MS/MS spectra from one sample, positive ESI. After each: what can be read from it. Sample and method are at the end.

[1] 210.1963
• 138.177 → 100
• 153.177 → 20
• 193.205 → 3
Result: Ion formula C12H24N3+; adduct and structure open. This scan alone may not settle the call. Much of the strong signal is not assigned to this ion. It comes off at 1784 s.

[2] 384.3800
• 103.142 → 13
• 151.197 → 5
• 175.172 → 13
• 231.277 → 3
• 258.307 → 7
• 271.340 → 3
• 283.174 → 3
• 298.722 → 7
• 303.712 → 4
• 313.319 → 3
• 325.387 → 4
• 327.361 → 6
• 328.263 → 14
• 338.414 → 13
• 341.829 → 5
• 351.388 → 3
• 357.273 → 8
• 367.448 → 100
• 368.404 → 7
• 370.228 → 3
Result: Ion formula probably C24H50NO2+. This scan alone may not settle the call. Much of the strong signal is not assigned to this ion. It comes off at 1784 s.

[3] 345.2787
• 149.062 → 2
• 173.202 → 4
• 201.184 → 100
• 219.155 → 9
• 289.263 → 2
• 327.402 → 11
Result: Ion formula C23H37O2+; adduct and structure open. This scan alone may not settle the call. Confidence 0.94. It comes off at 1785 s.

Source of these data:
Source: Homo sapiens
Acquired on: LTQ Orbitrap Velos
Study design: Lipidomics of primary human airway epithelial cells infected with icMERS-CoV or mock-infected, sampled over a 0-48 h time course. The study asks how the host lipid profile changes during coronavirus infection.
Material: primary human airway epithelial cells
Time: 36 h
Method: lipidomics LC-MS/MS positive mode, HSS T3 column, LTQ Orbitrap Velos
Treatment: mock infection
Project: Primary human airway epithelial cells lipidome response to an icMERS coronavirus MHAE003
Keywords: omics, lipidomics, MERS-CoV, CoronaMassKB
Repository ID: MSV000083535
